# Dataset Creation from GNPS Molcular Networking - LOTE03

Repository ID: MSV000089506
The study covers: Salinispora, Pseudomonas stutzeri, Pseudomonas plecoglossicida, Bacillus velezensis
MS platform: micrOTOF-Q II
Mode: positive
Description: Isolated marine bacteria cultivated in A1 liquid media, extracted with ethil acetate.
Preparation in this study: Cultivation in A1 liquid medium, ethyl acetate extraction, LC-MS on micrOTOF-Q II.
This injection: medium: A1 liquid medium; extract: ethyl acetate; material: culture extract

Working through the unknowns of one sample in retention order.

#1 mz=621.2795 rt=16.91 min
{(155.0713 : 10) (C8H11O3+); (259.1154 : 13) (C12H19O6+); (277.1347 : 12); (327.1434 : 26) (C16H23O7+); (328.1448 : 5); (345.1524 : 100) (C16H25O8+); (346.1591 : 15); (363.1631 : 32) (C16H27O9+); (364.1676 : 14); (413.1789 : 5) (C20H29O9+); (431.1937 : 31) (C20H31O10+); (432.2050 : 9); (449.1993 : 22) (C20H33O11+); (450.1951 : 4)}
Best ion formula, uncertain: C28H45O15+.

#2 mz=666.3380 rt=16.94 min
{(259.1043 : 2) (C8H19O9+); (277.1204 : 3) (C19H17O2+); (278.1175 : 1) (C18H16NO2+); (279.1969 : 1) (C17H27O3+); (327.1396 : 4) (C23H19O2+); (328.1351 : 2) (C22H18NO2+); (345.1557 : 23) (C16H25O8+); (346.1560 : 4); (363.1621 : 6); (364.1618 : 3) (C15H26NO9+); (389.1163 : 1); (412.2667 : 1); (431.1947 : 14) (C20H31O10+); (432.2005 : 3); (449.1991 : 9) (C20H33O11+); (450.2018 : 2); (517.2249 : 8) (C24H37O12+); (518.2426 : 1); (531.2543 : 1); (535.2390 : 9) (C24H39O13+); (536.2442 : 2); (537.2314 : 1) (C27H37O11+); (603.2717 : 1) (C28H43O14+ (C2H9NO lost)); (604.2620 : 2) (C27H42NO14+ (C3H10O lost)); (621.2770 : 5) (C28H45O15+ (C2H7N lost)); (622.2661 : 1) (C27H44NO15+ (C3H8 lost)); (664.2277 : 1); (666.3337 : 100) (precursor)}
Best ion formula, uncertain: C30H52NO15+. A better scan would help confirm this.

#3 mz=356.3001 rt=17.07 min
{(91.0501 : 6); (93.0636 : 4); (95.0804 : 11); (100.0700 : 14); (105.0654 : 27); (107.0850 : 14) (C8H11+); (108.0831 : 4); (109.1064 : 4); (116.0494 : 42) (C8H6N+); (117.0583 : 11); (119.0793 : 9); (121.0985 : 10); (146.0556 : 6); (274.2031 : 8); (295.2340 : 6); (297.2513 : 7); (321.2580 : 42) (C24H33+ (H2O + NH3 lost)); (322.2588 : 16); (338.2773 : 7); (339.2708 : 100) (C24H35O+ (NH3 lost)); (340.2776 : 30)}
Best ion formula, uncertain: C24H38NO+.

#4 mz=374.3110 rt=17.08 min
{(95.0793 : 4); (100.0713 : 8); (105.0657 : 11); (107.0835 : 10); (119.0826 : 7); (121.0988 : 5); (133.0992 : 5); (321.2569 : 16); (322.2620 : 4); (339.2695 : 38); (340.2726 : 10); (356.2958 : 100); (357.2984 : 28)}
Tentative formulas, best first: C24H40NO2+ 0.38.

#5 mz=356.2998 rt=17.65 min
{(91.0477 : 4); (95.0775 : 4); (100.0726 : 4); (105.0690 : 9) (C8H9+); (107.0810 : 6); (119.0840 : 5) (C9H11+); (297.2342 : 4); (321.2562 : 20) (C24H33+ (H2O + NH3 lost)); (322.2583 : 7); (338.2864 : 4) (C24H36N+ (H2O lost)); (339.2696 : 48) (C24H35O+ (NH3 lost)); (340.2690 : 11); (356.2946 : 100) (precursor)}
Best ion formula, uncertain: C24H38NO+.

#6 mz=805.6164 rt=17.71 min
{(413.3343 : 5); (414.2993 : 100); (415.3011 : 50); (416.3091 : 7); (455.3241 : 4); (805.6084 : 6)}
Best ion formula, uncertain: C48H82N2NaO6+.

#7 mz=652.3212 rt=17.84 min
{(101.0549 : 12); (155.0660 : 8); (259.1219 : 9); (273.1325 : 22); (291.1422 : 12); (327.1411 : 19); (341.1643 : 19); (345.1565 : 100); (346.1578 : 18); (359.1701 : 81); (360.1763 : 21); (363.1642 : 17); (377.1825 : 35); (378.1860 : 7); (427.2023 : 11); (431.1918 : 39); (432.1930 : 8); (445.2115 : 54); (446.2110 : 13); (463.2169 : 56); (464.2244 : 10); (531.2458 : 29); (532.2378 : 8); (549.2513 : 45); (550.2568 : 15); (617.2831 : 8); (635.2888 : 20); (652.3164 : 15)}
Tentative formulas, best first: C29H50NO15+ 0.22. Neutral losses: NH3 to 635.2888.

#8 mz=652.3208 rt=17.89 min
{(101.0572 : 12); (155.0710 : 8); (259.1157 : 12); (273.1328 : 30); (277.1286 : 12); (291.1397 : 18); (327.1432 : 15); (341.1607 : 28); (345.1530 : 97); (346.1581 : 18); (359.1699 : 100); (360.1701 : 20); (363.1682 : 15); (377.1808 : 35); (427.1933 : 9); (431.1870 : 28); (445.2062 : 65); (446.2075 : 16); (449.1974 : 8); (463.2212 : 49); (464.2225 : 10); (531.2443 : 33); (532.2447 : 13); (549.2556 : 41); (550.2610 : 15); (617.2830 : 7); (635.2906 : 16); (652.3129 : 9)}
Tentative formulas, best first: C35H46N3O9+ 0.09. Neutral losses: NH3 to 635.2906.

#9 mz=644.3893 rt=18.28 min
{(285.2417 : 82) (C17H33O3+); (286.2464 : 13); (303.2533 : 100) (C17H35O4+); (304.2558 : 21); (307.2398 : 4) (C23H31+)}
Best ion formula, uncertain: C29H58NO14+.

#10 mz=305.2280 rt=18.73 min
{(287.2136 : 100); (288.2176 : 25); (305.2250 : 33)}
Tentative formulas, best first: C15H33N2O2S+ 0.37; C16H34O3P+ 0.37.

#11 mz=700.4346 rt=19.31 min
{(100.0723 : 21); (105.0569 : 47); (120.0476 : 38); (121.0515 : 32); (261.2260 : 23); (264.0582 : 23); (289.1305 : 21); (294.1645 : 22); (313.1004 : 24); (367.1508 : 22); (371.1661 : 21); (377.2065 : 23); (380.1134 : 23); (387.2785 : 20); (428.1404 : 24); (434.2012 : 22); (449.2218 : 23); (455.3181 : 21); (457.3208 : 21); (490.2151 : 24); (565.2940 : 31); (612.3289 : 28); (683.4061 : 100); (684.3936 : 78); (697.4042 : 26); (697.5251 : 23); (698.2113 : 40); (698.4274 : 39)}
Neutral losses: NH3 to 683.4061.

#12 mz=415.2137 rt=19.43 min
{(91.0484 : 15); (103.0548 : 5) (C8H7+); (104.0507 : 5); (107.0801 : 33); (117.0644 : 4); (119.0833 : 100); (120.0791 : 6); (133.0633 : 5); (135.0718 : 10)}
Best ion formula, uncertain: C22H32NaO6+.

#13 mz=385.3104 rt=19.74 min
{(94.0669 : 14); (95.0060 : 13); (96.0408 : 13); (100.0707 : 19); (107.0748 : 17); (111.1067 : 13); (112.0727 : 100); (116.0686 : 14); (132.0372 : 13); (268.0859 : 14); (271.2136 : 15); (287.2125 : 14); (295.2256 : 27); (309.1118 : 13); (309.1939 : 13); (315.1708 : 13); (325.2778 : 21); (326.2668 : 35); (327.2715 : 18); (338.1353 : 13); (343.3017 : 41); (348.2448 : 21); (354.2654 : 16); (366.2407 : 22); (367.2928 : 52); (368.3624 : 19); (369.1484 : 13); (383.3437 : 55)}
Neutral losses: CH5N to 354.2654, C2H2O to 343.3017. Fragments with one fitting formula: 94.0669 C6H8N+.

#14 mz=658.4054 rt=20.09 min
{(299.2576 : 51) (C18H35O3+); (300.2599 : 12); (317.2676 : 100) (C18H37O4+); (318.2725 : 24)}
Best ion formula, uncertain: C30H60NO14+.

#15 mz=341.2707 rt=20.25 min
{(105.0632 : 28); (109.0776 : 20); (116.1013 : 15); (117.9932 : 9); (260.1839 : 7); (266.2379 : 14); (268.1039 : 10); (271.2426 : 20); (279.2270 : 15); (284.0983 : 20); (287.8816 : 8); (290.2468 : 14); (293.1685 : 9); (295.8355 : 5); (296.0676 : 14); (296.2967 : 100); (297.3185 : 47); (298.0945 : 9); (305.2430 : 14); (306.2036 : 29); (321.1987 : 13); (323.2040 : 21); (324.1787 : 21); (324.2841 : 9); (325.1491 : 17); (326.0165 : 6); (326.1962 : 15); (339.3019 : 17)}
Neutral losses: C2H5NO2 to 266.2379. Fragments with one fitting formula: 109.0776 C6H9N2+.
